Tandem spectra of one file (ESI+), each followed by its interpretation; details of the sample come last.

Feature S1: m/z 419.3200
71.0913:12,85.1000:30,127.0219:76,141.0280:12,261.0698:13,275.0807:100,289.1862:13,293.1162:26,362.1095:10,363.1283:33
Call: Best ion formula, uncertain: C26H43O4+. This scan alone may not settle the call. Much of the strong signal is not assigned to this ion. tR 52.5 min.

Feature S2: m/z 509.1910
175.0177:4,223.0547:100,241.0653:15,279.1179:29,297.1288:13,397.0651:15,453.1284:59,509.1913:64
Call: Reads as metal adduct ion. Estimated probability 0.66. tR 54.3 min.

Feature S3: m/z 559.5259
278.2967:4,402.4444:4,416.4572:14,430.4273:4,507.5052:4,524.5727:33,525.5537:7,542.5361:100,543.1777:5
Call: Reads as inorganic or metal-containing ion. Estimated probability 0.80. tR 54.1 min.

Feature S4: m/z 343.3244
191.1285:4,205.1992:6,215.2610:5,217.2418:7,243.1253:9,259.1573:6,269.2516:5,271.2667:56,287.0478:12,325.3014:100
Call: Best ion formula, uncertain: C21H43O3+. This scan alone may not settle the call. Much of the strong signal is not assigned to this ion. tR 51.2 min.

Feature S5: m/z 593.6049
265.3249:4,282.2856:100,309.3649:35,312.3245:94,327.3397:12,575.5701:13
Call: Composition C38H77N2O2+; not identified further. This scan alone may not settle the call. Much of the strong signal is not assigned to this ion. tR 52.3 min.

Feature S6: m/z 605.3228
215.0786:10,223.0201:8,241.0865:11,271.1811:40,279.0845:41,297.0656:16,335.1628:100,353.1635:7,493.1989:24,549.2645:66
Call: Composition C33H51O6P2+; not identified further. This scan alone may not settle the call. tR 54.6 min.

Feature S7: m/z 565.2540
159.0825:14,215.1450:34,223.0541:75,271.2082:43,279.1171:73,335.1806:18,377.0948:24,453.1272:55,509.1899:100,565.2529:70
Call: Best ion formula, uncertain: C29H43O7P2+. Estimated probability 0.58. tR 54.3 min.
Peak formulas, by exact mass: 159.0825 = C11H11O+ | 215.1450 = C15H19O+ | 271.2082 = C19H27O+ | 377.0948 = C15H23O7P2+ loss of C14H20 | 453.1272 = C21H27O7P2+ loss of C8H16 | 509.1899 = C25H35O7P2+ loss of C4H8 | 565.2529 = precursor

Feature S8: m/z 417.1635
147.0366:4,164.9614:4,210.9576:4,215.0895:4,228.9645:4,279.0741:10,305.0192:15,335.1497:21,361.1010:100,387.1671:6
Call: [M+H]+ of C19H30O6P2; best candidate, uncertain: CC(C)(C)c1ccc(OP2OCC3(COP(O)OC3)CO2)c(C(C)(C)C)c1. This scan alone may not settle the call. Estimated probability 0.52. tR 51.8 min.
Possible structures for C19H30O6P2 [M+H]+ (probability): CC(C)(C)c1ccc(OP2OCC3(COP(O)OC3)CO2)c(C(C)(C)C)c1 (0.52) | other (0.48)
Peak formulas, by exact mass: 210.9576 = C4H5O6P2+ | 215.0895 = C17H11+ | 361.1010 = C15H23O6P2+ loss of C4H8

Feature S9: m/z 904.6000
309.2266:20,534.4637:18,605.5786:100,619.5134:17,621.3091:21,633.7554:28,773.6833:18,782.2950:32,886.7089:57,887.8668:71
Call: Best ion formula, uncertain: C47H87NO13P+. This scan alone may not settle the call. tR 54.3 min.

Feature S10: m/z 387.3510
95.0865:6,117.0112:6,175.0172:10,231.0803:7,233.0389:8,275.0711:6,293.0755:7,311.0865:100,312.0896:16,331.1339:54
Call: Best ion formula, uncertain: C23H47O4+. This ion alone may not settle the call. tR 54.0 min.

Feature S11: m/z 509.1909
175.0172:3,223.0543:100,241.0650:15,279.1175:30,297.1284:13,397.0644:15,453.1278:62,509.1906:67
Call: Reads as metal adduct ion. Estimated probability 0.66. tR 52.2 min.

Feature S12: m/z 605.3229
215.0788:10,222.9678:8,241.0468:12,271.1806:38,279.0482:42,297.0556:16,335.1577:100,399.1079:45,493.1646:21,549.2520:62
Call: Best ion formula, uncertain: C33H51O6P2+. This scan alone may not settle the call. tR 52.5 min.

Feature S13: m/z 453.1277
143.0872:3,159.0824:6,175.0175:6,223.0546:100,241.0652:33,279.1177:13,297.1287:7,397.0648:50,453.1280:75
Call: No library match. Tentative formulas, best first: C18H21N4O10+, score 0.21. Mass differences fit C4H8 to 397.0648. tR 52.8 min.

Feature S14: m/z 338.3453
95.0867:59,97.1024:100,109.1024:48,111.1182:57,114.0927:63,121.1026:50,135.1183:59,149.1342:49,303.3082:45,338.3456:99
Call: A weak lead: FA 22:1 amide, C22H43NO, [M+H]+. Estimated probability 0.96. tR 51.7 min.
Peak formulas, by exact mass: 95.0867 = C7H11+ | 97.1024 = C7H13+ | 109.1024 = C8H13+ | 111.1182 = C8H15+ | 114.0927 = C6H12NO+ | 121.1026 = C9H13+ | 135.1183 = C10H15+ | 149.1342 = C11H17+ loss of C11H27NO | 303.3082 = C22H39+ loss of H2O + NH3 | 338.3456 = precursor

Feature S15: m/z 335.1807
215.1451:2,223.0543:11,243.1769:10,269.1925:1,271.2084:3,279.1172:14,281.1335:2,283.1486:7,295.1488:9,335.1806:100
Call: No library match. Tentative formulas, best first: C18H27N2O2S+, score 0.16. Mass differences fit C4H8 to 279.1172. tR 51.5 min.

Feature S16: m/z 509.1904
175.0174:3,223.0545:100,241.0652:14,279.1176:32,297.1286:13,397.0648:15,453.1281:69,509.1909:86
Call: Reads as metal adduct ion. Estimated probability 0.66. tR 53.2 min.

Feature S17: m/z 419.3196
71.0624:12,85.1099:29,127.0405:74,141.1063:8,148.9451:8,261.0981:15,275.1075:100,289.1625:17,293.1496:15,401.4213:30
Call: Best ion formula, uncertain: C26H43O4+. This scan alone may not settle the call. Much of the strong signal is not assigned to this ion. tR 53.5 min.

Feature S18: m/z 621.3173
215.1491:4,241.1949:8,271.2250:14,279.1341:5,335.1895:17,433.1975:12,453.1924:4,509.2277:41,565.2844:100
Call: Ion C33H51O7P2+, likely [M+H]+ of C33H50O7P2; structure open. Likely class: Benzene and substituted derivatives. This scan alone may not settle the call. Estimated probability 0.89. tR 54.3 min.
Possible structures for C33H50O7P2 [M+H]+ (probability): CC(C)(C)c1ccc(OP2OCC3(CO2)COP(=O)(Oc2ccc(C(C)(C)C)cc2C(C)(C)C)OC3)c(C(C)(C)C)c1 (0.29) | CC(C)(C)c1ccc(OP2(=O)OCC3(CO2)COP(=O)(c2ccc(C(C)(C)C)cc2C(C)(C)C)OC3)c(C(C)(C)C)c1 (in silico) (0.03) | other (0.68)
Peak formulas, by exact mass: 241.1949 = C18H25+ | 433.1975 = C20H35O6P2+ loss of C13H16O | 509.2277 = C26H39O6P2+ loss of C7H12O | 565.2844 = C30H47O6P2+ loss of C3H4O

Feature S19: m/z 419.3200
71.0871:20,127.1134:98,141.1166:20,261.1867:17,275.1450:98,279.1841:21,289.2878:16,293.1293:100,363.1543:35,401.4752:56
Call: Best ion formula, uncertain: C26H43O4+. This scan alone may not settle the call. Much of the strong signal is not assigned to this ion. tR 51.4 min.

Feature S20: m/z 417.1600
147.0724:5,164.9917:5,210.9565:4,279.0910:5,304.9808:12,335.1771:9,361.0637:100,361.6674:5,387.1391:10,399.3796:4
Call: Composition C19H31O6P2+; not identified further. This scan alone may not settle the call. Much of the strong signal is not assigned to this ion. tR 53.6 min.

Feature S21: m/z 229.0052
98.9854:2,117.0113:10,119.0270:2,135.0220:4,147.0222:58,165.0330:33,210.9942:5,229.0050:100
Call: Best ion formula, uncertain: C5H11O6P2+. Estimated probability 0.58. tR 51.9 min.
Possible structures for C5H10O6P2 [M+H]+ (probability): OP1OCC2(CO1)COP(O)OC2 (0.20) | OP(O)OCC12COP(OC1)OC2 (0.09) | O=P(O)(O)CC12COP(OC1)OC2 (0.03) | other (0.68)
Peak formulas, by exact mass: 135.0220 = C4H8O3P+ loss of CH3O3P | 147.0222 = C5H8O3P+ loss of H3O3P | 210.9942 = C5H9O5P2+ loss of H2O | 229.0050 = precursor

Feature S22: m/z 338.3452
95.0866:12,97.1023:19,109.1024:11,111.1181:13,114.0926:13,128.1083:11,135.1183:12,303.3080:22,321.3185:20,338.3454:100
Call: A weak lead: FA 22:1 amide, C22H43NO, [M+H]+. Estimated probability 0.60. tR 53.8 min.
Peak formulas, by exact mass: 95.0866 = C7H11+ | 97.1023 = C7H13+ | 109.1024 = C8H13+ | 111.1181 = C8H15+ | 114.0926 = C6H12NO+ | 128.1083 = C7H14NO+ | 135.1183 = C10H15+ | 303.3080 = C22H39+ loss of H2O + NH3 | 321.3185 = C22H41O+ loss of NH3 | 338.3454 = precursor

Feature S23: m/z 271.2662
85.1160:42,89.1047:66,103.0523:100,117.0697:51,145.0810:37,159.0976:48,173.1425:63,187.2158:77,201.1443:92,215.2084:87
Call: Composition C17H35O2+; not identified further. This scan alone may not settle the call. Much of the strong signal is not assigned to this ion. tR 51.3 min.

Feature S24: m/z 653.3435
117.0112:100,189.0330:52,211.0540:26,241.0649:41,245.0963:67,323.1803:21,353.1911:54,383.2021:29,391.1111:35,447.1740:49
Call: Best ion formula, uncertain: C34H55O8P2+. Estimated probability 0.50. tR 52.2 min.
Peak formulas, by exact mass: 189.0330 = C7H10O4P+ | 211.0540 = C10H12O3P+ | 383.2021 = C20H32O5P+ | 391.1111 = C16H25O7P2+ | 447.1740 = C20H33O7P2+

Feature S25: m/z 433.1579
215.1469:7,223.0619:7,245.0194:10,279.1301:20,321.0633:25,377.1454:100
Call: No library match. Tentative formulas, best first: C20H25N4O5S+, score 0.24. tR 52.9 min.

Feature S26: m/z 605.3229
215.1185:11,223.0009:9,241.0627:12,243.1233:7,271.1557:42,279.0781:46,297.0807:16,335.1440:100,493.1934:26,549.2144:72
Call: Composition C33H51O6P2+; not identified further. This scan alone may not settle the call. tR 53.6 min.

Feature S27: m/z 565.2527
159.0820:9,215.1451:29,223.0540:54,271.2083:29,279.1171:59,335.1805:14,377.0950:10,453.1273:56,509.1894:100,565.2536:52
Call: Best ion formula, uncertain: C29H43O7P2+. Estimated probability 0.58. tR 53.1 min.
Peak formulas, by exact mass: 159.0820 = C11H11O+ | 215.1451 = C15H19O+ | 271.2083 = C19H27O+ | 377.0950 = C15H23O7P2+ loss of C14H20 | 453.1273 = C21H27O7P2+ loss of C8H16 | 509.1894 = C25H35O7P2+ loss of C4H8 | 565.2536 = precursor

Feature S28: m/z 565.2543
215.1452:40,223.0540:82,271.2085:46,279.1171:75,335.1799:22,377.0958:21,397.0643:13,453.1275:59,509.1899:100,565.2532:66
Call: Best ion formula, uncertain: C29H43O7P2+. Estimated probability 0.58. tR 52.1 min.
Peak formulas, by exact mass: 215.1452 = C15H19O+ | 271.2085 = C19H27O+ | 377.0958 = C15H23O7P2+ loss of C14H20 | 397.0643 = C17H19O7P2+ loss of C12H24 | 453.1275 = C21H27O7P2+ loss of C8H16 | 509.1899 = C25H35O7P2+ loss of C4H8 | 565.2532 = precursor

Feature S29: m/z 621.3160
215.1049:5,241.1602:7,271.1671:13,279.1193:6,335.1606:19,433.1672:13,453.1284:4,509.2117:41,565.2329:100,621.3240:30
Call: Composition C33H51O7P2+; not identified further. This scan alone may not settle the call. Much of the strong signal is not assigned to this ion. tR 53.1 min.

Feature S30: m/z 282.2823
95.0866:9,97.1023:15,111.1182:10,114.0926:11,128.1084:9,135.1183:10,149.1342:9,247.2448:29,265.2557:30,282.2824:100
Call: A weak lead: FA 18:1 amide, C18H35NO, [M+H]+. Estimated probability 0.53. tR 53.8 min.
Peak formulas, by exact mass: 95.0866 = C7H11+ loss of C11H25NO | 97.1023 = C7H13+ loss of C11H23NO | 111.1182 = C8H15+ loss of C10H21NO | 114.0926 = C6H12NO+ loss of C12H24 | 128.1084 = C7H14NO+ loss of C11H22 | 135.1183 = C10H15+ loss of C8H21NO | 149.1342 = C11H17+ loss of C7H19NO | 247.2448 = C18H31+ loss of H2O + NH3 | 265.2557 = C18H33O+ loss of NH3 | 282.2824 = precursor

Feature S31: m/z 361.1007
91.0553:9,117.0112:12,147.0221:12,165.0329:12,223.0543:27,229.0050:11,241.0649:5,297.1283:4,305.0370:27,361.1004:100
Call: Likely calcium adduct ion: CaC17H21O6+. Estimated probability 0.58. tR 51.9 min.

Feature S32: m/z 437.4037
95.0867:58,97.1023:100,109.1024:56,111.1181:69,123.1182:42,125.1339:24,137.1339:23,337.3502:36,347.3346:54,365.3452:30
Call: Best ion formula, uncertain: C28H53O3+. Estimated probability 0.72. tR 52.4 min.
Peak formulas, by exact mass: 95.0867 = C7H11+ | 97.1023 = C7H13+ | 109.1024 = C8H13+ | 111.1181 = C8H15+ | 123.1182 = C9H15+ | 125.1339 = C9H17+ | 137.1339 = C10H17+ | 337.3502 = C23H45O+ loss of C5H8O2 | 347.3346 = C24H43O+ loss of C4H10O2 | 365.3452 = C24H45O2+ loss of C4H8O

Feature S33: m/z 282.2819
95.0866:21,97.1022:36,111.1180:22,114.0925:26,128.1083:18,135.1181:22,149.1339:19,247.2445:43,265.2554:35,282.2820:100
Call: A weak lead: FA 18:1 amide, C18H35NO, [M+H]+. Estimated probability 0.53. tR 52.8 min.
Peak formulas, by exact mass: 95.0866 = C7H11+ loss of C11H25NO | 97.1022 = C7H13+ loss of C11H23NO | 111.1180 = C8H15+ loss of C10H21NO | 114.0925 = C6H12NO+ loss of C12H24 | 128.1083 = C7H14NO+ loss of C11H22 | 135.1181 = C10H15+ loss of C8H21NO | 149.1339 = C11H17+ loss of C7H19NO | 247.2445 = C18H31+ loss of H2O + NH3 | 265.2554 = C18H33O+ loss of NH3 | 282.2820 = precursor

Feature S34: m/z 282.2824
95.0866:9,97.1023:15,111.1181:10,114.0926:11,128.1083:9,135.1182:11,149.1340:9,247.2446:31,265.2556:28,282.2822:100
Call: A weak lead: FA 18:1 amide, C18H35NO, [M+H]+. Estimated probability 0.53. tR 51.7 min.
Peak formulas, by exact mass: 95.0866 = C7H11+ loss of C11H25NO | 97.1023 = C7H13+ loss of C11H23NO | 111.1181 = C8H15+ loss of C10H21NO | 114.0926 = C6H12NO+ loss of C12H24 | 128.1083 = C7H14NO+ loss of C11H22 | 135.1182 = C10H15+ loss of C8H21NO | 149.1340 = C11H17+ loss of C7H19NO | 247.2446 = C18H31+ loss of H2O + NH3 | 265.2556 = C18H33O+ loss of NH3 | 282.2822 = precursor

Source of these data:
Source: Mus musculus
Mass spectrometer: LTQ Orbitrap Velos
Preparation in this study: Lipid extraction from about 2x10^5 dendritic cells; LC-MS in positive ion mode on an LTQ Orbitrap Velos.
Sample metadata: method: lipidomics, positive mode, LTQ Orbitrap Velos; time: 12 h; material: dendritic cells; treatment: West Nile virus wild type (WNV-NY)
Study: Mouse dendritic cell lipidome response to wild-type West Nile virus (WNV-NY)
Keywords: omics, proteomics, West Nile virus
